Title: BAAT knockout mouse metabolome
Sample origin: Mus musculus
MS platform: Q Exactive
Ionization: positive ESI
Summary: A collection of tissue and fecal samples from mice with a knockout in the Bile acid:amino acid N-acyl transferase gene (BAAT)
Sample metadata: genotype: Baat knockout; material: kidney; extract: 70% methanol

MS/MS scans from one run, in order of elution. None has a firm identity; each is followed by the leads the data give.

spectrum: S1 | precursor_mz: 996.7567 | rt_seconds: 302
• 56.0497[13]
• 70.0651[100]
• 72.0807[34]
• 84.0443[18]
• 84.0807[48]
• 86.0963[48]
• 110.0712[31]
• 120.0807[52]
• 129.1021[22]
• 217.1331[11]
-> Low-mass fragments fit 129.1021 C6H13N2O+, 120.0807 C8H10N+, 110.0712 C5H8N3+, 86.0963 C5H12N+, 84.0807 C5H10N+, 84.0443 C4H6NO+, 72.0807 C4H10N+, 70.0651 C4H8N+, 56.0497 C3H6N+. No formula scored well. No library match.

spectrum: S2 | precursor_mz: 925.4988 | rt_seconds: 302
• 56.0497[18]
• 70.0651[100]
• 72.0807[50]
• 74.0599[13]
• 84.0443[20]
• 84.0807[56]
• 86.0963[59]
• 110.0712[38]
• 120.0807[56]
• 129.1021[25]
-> Low-mass fragments fit 129.1021 C6H13N2O+, 120.0807 C8H10N+, 110.0712 C5H8N3+, 86.0963 C5H12N+, 84.0807 C5H10N+, 84.0443 C4H6NO+, 74.0599 C3H8NO+, 72.0807 C4H10N+, 70.0651 C4H8N+, 56.0497 C3H6N+. No formula scored well. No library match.

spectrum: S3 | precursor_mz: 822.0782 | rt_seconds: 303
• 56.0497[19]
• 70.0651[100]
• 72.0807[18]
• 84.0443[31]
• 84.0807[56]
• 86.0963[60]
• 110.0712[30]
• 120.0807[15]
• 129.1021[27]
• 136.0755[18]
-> Low-mass fragments fit 136.0755 C8H10NO+, 129.1021 C6H13N2O+, 120.0807 C8H10N+, 110.0712 C5H8N3+, 86.0963 C5H12N+, 84.0807 C5H10N+, 84.0443 C4H6NO+, 72.0807 C4H10N+, 70.0651 C4H8N+, 56.0497 C3H6N+. No formula scored well. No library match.

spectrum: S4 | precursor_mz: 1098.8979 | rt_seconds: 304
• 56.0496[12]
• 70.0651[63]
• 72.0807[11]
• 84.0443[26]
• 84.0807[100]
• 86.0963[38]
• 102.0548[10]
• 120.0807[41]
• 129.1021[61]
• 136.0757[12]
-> Low-mass fragments fit 136.0757 C8H10NO+, 129.1021 C6H13N2O+, 120.0807 C8H10N+, 102.0548 C4H8NO2+, 86.0963 C5H12N+, 84.0807 C5H10N+, 84.0443 C4H6NO+, 72.0807 C4H10N+, 70.0651 C4H8N+, 56.0496 C3H6N+. No formula scored well. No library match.

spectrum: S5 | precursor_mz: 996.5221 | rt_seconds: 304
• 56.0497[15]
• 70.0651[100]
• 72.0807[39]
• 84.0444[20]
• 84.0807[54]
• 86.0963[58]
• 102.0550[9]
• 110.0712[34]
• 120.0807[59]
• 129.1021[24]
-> Low-mass fragments fit 129.1021 C6H13N2O+, 120.0807 C8H10N+, 110.0712 C5H8N3+, 102.0550 C4H8NO2+, 86.0963 C5H12N+, 84.0807 C5H10N+, 84.0444 C4H6NO+, 72.0807 C4H10N+, 70.0651 C4H8N+, 56.0497 C3H6N+. No formula scored well. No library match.

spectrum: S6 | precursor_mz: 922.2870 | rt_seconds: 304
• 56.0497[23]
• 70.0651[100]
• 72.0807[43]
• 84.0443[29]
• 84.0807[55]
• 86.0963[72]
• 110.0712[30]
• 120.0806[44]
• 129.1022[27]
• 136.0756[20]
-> Low-mass fragments fit 136.0756 C8H10NO+, 129.1022 C6H13N2O+, 120.0806 C8H10N+, 110.0712 C5H8N3+, 86.0963 C5H12N+, 84.0807 C5H10N+, 84.0443 C4H6NO+, 72.0807 C4H10N+, 70.0651 C4H8N+, 56.0497 C3H6N+. No formula scored well. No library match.

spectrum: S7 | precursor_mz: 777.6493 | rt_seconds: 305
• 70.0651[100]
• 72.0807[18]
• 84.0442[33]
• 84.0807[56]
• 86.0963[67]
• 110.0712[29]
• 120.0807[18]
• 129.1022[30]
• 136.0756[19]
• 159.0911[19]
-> Low-mass fragments fit 159.0911 C10H11N2+, 136.0756 C8H10NO+, 129.1022 C6H13N2O+, 120.0807 C8H10N+, 110.0712 C5H8N3+, 86.0963 C5H12N+, 84.0807 C5H10N+, 84.0442 C4H6NO+, 72.0807 C4H10N+, 70.0651 C4H8N+. No formula scored well. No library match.

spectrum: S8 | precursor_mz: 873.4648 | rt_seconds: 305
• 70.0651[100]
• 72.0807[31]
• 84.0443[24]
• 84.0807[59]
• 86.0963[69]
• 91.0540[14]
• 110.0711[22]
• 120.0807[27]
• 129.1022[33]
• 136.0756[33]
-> Low-mass fragments fit 136.0756 C8H10NO+, 129.1022 C6H13N2O+, 120.0807 C8H10N+, 110.0711 C5H8N3+, 91.0540 C7H7+, 86.0963 C5H12N+, 84.0807 C5H10N+, 84.0443 C4H6NO+, 72.0807 C4H10N+, 70.0651 C4H8N+. No formula scored well. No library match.

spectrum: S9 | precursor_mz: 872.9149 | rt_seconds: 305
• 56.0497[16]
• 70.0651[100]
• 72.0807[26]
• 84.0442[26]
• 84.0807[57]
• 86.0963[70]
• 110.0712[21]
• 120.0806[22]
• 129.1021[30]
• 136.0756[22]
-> Low-mass fragments fit 136.0756 C8H10NO+, 129.1021 C6H13N2O+, 120.0806 C8H10N+, 110.0712 C5H8N3+, 86.0963 C5H12N+, 84.0807 C5H10N+, 84.0442 C4H6NO+, 72.0807 C4H10N+, 70.0651 C4H8N+, 56.0497 C3H6N+. No formula scored well. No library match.

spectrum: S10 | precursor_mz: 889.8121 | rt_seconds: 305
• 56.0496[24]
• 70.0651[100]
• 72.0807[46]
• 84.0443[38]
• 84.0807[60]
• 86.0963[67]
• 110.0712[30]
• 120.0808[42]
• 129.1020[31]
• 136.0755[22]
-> Low-mass fragments fit 136.0755 C8H10NO+, 129.1020 C6H13N2O+, 120.0808 C8H10N+, 110.0712 C5H8N3+, 86.0963 C5H12N+, 84.0807 C5H10N+, 84.0443 C4H6NO+, 72.0807 C4H10N+, 70.0651 C4H8N+, 56.0496 C3H6N+. No formula scored well. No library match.

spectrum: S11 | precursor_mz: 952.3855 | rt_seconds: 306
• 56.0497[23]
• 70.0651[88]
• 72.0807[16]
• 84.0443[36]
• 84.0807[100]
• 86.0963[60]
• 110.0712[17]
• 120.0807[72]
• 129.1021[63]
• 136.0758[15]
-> Low-mass fragments fit 136.0758 C8H10NO+, 129.1021 C6H13N2O+, 120.0807 C8H10N+, 110.0712 C5H8N3+, 86.0963 C5H12N+, 84.0807 C5H10N+, 84.0443 C4H6NO+, 72.0807 C4H10N+, 70.0651 C4H8N+, 56.0497 C3H6N+. No formula scored well. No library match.

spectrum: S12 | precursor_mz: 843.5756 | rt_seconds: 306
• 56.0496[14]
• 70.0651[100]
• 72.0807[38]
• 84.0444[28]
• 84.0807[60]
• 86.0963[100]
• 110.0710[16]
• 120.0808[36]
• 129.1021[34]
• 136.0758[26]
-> Low-mass fragments fit 136.0758 C8H10NO+, 129.1021 C6H13N2O+, 120.0808 C8H10N+, 110.0710 C5H8N3+, 86.0963 C5H12N+, 84.0807 C5H10N+, 84.0444 C4H6NO+, 72.0807 C4H10N+, 70.0651 C4H8N+, 56.0496 C3H6N+. No formula scored well. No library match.

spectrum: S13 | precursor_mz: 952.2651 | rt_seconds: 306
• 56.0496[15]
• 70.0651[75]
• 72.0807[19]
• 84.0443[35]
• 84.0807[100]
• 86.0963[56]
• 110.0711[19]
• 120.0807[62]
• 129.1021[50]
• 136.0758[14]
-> Low-mass fragments fit 136.0758 C8H10NO+, 129.1021 C6H13N2O+, 120.0807 C8H10N+, 110.0711 C5H8N3+, 86.0963 C5H12N+, 84.0807 C5H10N+, 84.0443 C4H6NO+, 72.0807 C4H10N+, 70.0651 C4H8N+, 56.0496 C3H6N+. No formula scored well. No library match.

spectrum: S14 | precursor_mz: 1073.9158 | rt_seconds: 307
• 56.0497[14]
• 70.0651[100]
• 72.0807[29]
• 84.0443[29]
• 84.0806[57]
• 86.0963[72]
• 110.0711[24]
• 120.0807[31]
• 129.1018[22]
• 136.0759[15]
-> Low-mass fragments fit 136.0759 C8H10NO+, 129.1018 C6H13N2O+, 120.0807 C8H10N+, 110.0711 C5H8N3+, 86.0963 C5H12N+, 84.0806 C5H10N+, 84.0443 C4H6NO+, 72.0807 C4H10N+, 70.0651 C4H8N+, 56.0497 C3H6N+. No formula scored well. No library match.

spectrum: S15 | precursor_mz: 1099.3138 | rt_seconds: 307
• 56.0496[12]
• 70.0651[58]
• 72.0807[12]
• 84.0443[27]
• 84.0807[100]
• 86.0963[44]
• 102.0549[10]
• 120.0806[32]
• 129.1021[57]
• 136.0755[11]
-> Low-mass fragments fit 136.0755 C8H10NO+, 129.1021 C6H13N2O+, 120.0806 C8H10N+, 102.0549 C4H8NO2+, 86.0963 C5H12N+, 84.0807 C5H10N+, 84.0443 C4H6NO+, 72.0807 C4H10N+, 70.0651 C4H8N+, 56.0496 C3H6N+. No formula scored well. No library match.
